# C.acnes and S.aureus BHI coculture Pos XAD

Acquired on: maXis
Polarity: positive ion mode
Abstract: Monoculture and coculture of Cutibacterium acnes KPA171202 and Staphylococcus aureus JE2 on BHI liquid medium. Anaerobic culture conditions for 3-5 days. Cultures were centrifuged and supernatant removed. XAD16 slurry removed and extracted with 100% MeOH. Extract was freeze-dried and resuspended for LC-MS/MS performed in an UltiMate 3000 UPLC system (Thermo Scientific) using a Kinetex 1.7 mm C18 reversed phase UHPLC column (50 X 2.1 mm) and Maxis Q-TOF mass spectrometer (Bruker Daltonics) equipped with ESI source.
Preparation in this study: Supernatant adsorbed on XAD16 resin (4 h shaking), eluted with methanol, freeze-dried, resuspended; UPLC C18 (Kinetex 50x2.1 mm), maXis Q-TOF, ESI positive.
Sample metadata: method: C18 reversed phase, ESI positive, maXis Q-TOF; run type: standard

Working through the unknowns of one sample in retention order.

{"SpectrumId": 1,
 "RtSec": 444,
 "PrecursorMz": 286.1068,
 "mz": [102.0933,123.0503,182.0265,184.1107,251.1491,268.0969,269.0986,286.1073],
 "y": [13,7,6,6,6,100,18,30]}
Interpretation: Tentative composition C16H16NO4+. May be an in-source fragment.
Peak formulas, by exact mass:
  184.1107: C13H14N+
  268.0969: C16H14NO3+
  286.1073: C16H16NO4+ (precursor)

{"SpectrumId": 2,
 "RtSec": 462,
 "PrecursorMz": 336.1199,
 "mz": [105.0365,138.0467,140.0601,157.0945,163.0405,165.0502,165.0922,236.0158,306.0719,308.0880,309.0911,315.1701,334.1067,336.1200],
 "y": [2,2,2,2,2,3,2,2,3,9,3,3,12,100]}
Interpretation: Tentative composition C18H19NNaO4+. A better scan would help confirm this.

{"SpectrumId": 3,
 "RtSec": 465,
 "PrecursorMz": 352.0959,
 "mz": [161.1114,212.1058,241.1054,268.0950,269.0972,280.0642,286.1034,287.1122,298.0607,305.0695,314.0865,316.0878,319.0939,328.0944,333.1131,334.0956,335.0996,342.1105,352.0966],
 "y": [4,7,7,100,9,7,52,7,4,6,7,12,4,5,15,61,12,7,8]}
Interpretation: Tentatively Coumarin 314, CCOC(=O)c1cc2cc3c4c(c2oc1=O)CCCN4CCC3 (C18H19NO4, [M+K]+). Some main peaks are unassigned, so the spectrum may be mixed.

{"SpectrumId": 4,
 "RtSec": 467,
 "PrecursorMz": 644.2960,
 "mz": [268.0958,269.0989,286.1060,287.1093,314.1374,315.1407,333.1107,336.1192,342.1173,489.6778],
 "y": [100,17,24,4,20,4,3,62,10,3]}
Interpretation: Tentative composition C36H42N3O8+. This ion alone may not settle the call.
Peak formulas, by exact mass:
  268.0958: C16H14NO3+
  286.1060: C16H16NO4+
  314.1374: C18H20NO4+
  342.1173: C15H20NO8+

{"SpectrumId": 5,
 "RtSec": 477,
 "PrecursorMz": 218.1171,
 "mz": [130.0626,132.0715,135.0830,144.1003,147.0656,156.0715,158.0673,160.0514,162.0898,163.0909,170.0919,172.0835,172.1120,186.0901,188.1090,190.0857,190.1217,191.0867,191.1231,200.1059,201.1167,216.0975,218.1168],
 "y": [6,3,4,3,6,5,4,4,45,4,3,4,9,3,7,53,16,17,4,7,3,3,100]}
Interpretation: Tentative composition C13H16NO2+. This spectrum alone may not be enough to confirm it.
Possible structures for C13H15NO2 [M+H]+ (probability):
  O=Cc1cc2c3c(c1O)CCCN3CCC2 (0.30)
  O=CC1CCN2CCCc3c(O)ccc1c32 (0.03)
  something else (0.67)
Peak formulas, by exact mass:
  162.0898: C10H12NO+
  172.1120: C12H14N+
  186.0901: C12H12NO+
  190.0857: C11H12NO2+
  190.1217: C12H16NO+
  200.1059: C13H14NO+
  218.1168: C13H16NO2+ (precursor)

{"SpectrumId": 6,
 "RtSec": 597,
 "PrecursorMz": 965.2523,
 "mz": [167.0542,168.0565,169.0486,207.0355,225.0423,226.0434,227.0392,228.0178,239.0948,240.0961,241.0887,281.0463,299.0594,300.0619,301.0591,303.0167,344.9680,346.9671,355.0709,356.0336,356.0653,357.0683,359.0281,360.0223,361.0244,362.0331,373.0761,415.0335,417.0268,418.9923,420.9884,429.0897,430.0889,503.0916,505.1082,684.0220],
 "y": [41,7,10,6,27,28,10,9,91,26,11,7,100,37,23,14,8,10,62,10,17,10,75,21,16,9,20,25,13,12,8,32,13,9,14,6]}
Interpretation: Reads as siloxane background ion.

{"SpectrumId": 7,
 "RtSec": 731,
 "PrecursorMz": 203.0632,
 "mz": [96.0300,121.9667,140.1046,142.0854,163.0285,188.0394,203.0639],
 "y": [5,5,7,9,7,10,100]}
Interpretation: C11H11N2S+; most likely C11H10N2S as [M+H]+. No structure assigned.
